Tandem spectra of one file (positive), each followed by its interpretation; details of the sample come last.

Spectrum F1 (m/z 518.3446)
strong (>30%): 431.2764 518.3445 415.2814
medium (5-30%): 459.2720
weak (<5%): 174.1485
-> Tentative composition C28H49NNaO6+. A better scan would help confirm this. Estimated probability 0.73. Observed at 287 s.
Annotated peaks: 518.3445 precursor; 459.2720 C25H40NaO6+ (loss of C3H9N); 431.2764 C24H40NaO5+ (loss of C4H9NO); 415.2814 C24H40NaO4+

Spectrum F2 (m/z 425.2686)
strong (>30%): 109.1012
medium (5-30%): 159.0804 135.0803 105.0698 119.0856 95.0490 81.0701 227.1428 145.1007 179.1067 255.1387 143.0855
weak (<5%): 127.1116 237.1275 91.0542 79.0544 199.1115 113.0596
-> Tentatively Apo-10a(2)-fucoxanthinal, CC(C=CC=O)=CC=CC=C(C)C=CC=C(C)C(=O)CC12OC1(C)CC(O)CC2(C)C or a related isomer (C27H36O4, [M+H]+). Likely class: Prenol lipids. Estimated probability 0.51. Observed at 289 s.
Annotated peaks: 255.1387 C17H19O2+; 227.1428 C16H19O+; 179.1067 C11H15O2+; 159.0804 C11H11O+; 145.1007 C11H13+; 143.0855 C11H11+; 135.0803 C9H11O+; 127.1116 C8H15O+; 119.0856 C9H11+; 109.1012 C8H13+; 105.0698 C8H9+; 95.0490 C6H7O+; 81.0701 C6H9+
Chance of each structure for C27H36O4 [M+H]+: 0.40 Apo-10a(2)-fucoxanthinal, CC(C=CC=O)=CC=CC=C(C)C=CC=C(C)C(=O)CC12OC1(C)CC(O)CC2(C)C; 0.05 CC(C=CC=O)=CC=CC=C(C)C=CC=C(C)C(=O)CC(=O)C1(C)CC(O)CC1(C)C (in silico); 0.55 something else

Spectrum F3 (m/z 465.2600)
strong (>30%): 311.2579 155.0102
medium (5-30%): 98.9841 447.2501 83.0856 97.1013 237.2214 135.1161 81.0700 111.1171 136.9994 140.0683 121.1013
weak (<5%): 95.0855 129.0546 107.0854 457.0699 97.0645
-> A weak lead: LPG 16:1, C22H43O9P, [M+H-H2O]+. Estimated probability 0.60. Observed at 289 s.
Annotated peaks: 447.2501 C22H40O7P+ (loss of H2O); 311.2579 C19H35O3+; 237.2214 C16H29O+; 155.0102 C3H8O5P+; 136.9994 C3H6O4P+; 135.1161 C10H15+; 129.0546 C6H9O3+; 121.1013 C9H13+; 111.1171 C8H15+; 98.9841 H4O4P+; 97.1013 C7H13+; 95.0855 C7H11+; 83.0856 C6H11+; 81.0700 C6H9+

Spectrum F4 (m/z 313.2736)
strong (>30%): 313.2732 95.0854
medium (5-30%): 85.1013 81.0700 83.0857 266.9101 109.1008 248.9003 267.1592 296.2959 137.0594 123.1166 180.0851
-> A weak lead: MG 16:0, C19H38O4, [M+H-H2O]+. Estimated probability 0.69. Observed at 292 s.
Annotated peaks: 313.2732 precursor; 123.1166 C9H15+; 109.1008 C8H13+; 95.0854 C7H11+; 85.1013 C6H13+; 83.0857 C6H11+; 81.0700 C6H9+

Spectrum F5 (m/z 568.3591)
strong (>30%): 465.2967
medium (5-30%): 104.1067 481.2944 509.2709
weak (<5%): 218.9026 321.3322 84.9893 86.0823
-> Likely the lipid LDGTS 22:6 (C32H51NO6, [M+Na]+). Another ion of the same compound would help confirm this. Estimated probability 0.79. Observed at 294 s.
Annotated peaks: 465.2967 C28H42NaO4+; 104.1067 C5H14NO+

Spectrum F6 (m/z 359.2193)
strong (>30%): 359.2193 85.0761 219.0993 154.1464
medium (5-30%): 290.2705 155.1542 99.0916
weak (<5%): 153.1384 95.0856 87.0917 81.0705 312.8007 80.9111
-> Tentative composition C20H32NaO4+. Another ion of the same compound would help confirm this. Much of the strong signal is not assigned to this ion. Observed at 295 s.

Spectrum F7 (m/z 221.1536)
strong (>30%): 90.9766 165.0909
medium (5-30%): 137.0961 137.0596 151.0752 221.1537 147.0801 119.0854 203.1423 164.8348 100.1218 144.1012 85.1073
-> Ion formula C14H21O2+; adduct and structure open. Estimated probability 1.00. Observed at 295 s.
Annotated peaks: 221.1537 precursor; 203.1423 C14H19O+ (loss of H2O); 165.0909 C10H13O2+ (loss of C4H8); 151.0752 C9H11O2+ (loss of C5H10); 147.0801 C10H11O+ (loss of C4H10O); 137.0961 C9H13O+ (loss of C5H8O); 137.0596 C8H9O2+ (loss of C6H12); 119.0854 C9H11+

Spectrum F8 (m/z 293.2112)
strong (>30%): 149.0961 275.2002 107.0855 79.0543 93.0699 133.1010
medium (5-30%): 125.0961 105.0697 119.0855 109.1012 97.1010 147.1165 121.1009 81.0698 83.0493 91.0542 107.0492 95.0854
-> A weak lead: FA 18:4;O, C18H28O3, [M+H]+. Estimated probability 0.54. Observed at 296 s.
Annotated peaks: 275.2002 C18H27O2+ (loss of H2O); 149.0961 C10H13O+; 147.1165 C11H15+; 133.1010 C10H13+; 125.0961 C8H13O+; 121.1009 C9H13+; 119.0855 C9H11+; 109.1012 C8H13+; 107.0855 C8H11+; 107.0492 C7H7O+; 105.0697 C8H9+; 97.1010 C7H13+; 95.0854 C7H11+; 93.0699 C7H9+; 91.0542 C7H7+; 83.0493 C5H7O+; 81.0698 C6H9+; 79.0543 C6H7+

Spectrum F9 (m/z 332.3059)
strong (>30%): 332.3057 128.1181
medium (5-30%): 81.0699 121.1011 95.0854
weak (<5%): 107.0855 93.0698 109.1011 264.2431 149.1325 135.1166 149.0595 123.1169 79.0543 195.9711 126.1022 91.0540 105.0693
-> Tentative composition C21H38N3+. Estimated probability 0.79. Observed at 297 s.
Annotated peaks: 332.3057 precursor; 264.2431 C16H30N3+ (loss of C5H8); 149.1325 C11H17+; 135.1166 C10H15+; 128.1181 C6H14N3+; 123.1169 C9H15+; 121.1011 C9H13+; 109.1011 C8H13+; 107.0855 C8H11+; 95.0854 C7H11+; 93.0698 C7H9+; 81.0699 C6H9+
Chance of each structure for C21H37N3 [M+H]+: 0.29 1,2-bis[(2E)-3,7-dimethylocta-2,6-dienyl]guanidine, CC(C)=CCCC(C)=CCNC(=N)NCC=C(C)CCC=C(C)C; 0.18 1,1-bis[(2E)-3,7-dimethylocta-2,6-dienyl]guanidine, CC(C)=CCCC(C)=CCN(CC=C(C)CCC=C(C)C)C(=N)N; 0.53 something else

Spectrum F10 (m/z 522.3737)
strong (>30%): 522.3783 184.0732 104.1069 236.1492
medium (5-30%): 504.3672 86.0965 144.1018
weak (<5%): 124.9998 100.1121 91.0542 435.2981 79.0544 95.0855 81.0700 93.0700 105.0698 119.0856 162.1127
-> By mass alone: 144.1018 C7H14NO2+, 104.1069 C5H14NO+, 86.0965 C5H12N+. Commonly read as 104.1069 (choline), though other structures fit. Observed at 301 s.

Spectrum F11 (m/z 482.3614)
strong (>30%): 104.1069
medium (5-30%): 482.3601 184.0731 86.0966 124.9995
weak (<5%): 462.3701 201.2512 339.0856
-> Likely the lipid LPC O-16:0 (C24H52NO6P, [M+H]+). Estimated probability 0.84. Observed at 302 s.
Annotated peaks: 482.3601 precursor; 184.0731 C5H15NO4P+; 124.9995 C2H6O4P+; 104.1069 C5H14NO+; 86.0966 C5H12N+

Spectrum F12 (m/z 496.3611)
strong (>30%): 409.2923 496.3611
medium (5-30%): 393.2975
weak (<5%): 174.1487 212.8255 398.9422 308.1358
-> Tentative composition C26H51NNaO6+. A better scan would help confirm this. Estimated probability 0.73. Observed at 309 s.
Annotated peaks: 496.3611 precursor; 409.2923 C22H42NaO5+ (loss of C4H9NO); 393.2975 C22H42NaO4+

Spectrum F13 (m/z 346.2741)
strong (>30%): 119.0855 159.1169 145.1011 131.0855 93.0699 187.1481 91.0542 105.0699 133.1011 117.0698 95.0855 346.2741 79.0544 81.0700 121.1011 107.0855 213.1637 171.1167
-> A weak lead: NAE 20:5, C22H35NO2, [M+H]+. Estimated probability 0.55. Observed at 314 s.
Annotated peaks: 346.2741 precursor; 213.1637 C16H21+; 187.1481 C14H19+; 171.1167 C13H15+; 159.1169 C12H15+; 145.1011 C11H13+; 133.1011 C10H13+; 131.0855 C10H11+; 121.1011 C9H13+; 119.0855 C9H11+; 117.0698 C9H9+; 107.0855 C8H11+; 105.0699 C8H9+; 95.0855 C7H11+; 93.0699 C7H9+; 91.0542 C7H7+; 81.0700 C6H9+; 79.0544 C6H7+

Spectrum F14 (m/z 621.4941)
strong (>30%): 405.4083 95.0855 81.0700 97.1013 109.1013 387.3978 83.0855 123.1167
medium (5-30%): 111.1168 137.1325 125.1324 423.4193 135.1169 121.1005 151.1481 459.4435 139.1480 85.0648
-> Ion formula C34H69O9+; adduct and structure open. Likely class: Fatty Acyls. Estimated probability 0.99. Observed at 338 s.
Annotated peaks: 423.4193 C28H55O2+; 151.1481 C11H19+; 139.1480 C10H19+; 137.1325 C10H17+; 135.1169 C10H15+; 125.1324 C9H17+; 123.1167 C9H15+; 121.1005 C9H13+; 111.1168 C8H15+; 109.1013 C8H13+; 97.1013 C7H13+; 95.0855 C7H11+; 85.0648 C5H9O+; 83.0855 C6H11+; 81.0700 C6H9+

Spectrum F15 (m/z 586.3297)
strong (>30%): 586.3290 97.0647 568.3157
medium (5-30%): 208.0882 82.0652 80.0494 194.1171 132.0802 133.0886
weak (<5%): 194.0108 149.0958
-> Candidate ion formulas, none certain: C33H49NO6P+ (95% of fragment height); C35H44N3O5+ (100% of fragment height). If C33H49NO6P+: fragment formulas: 568.3157 C33H47NO5P+, 194.1171 C11H16NO2+, 149.0958 C10H13O+, 132.0802 C9H10N+, 97.0647 C6H9O+, 82.0652 C5H8N+, 80.0494 C5H6N+. Observed at 346 s.

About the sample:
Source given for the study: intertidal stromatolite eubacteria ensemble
MS platform: Q Exactive
Preparation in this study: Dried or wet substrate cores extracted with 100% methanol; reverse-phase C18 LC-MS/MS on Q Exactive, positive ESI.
Run details: material: stromatolite substrate core; extract: methanol (100%); time: day 2; setting: Middle of pool; core depth: top; method: C18 reverse phase, positive ESI, Q Exactive
Project: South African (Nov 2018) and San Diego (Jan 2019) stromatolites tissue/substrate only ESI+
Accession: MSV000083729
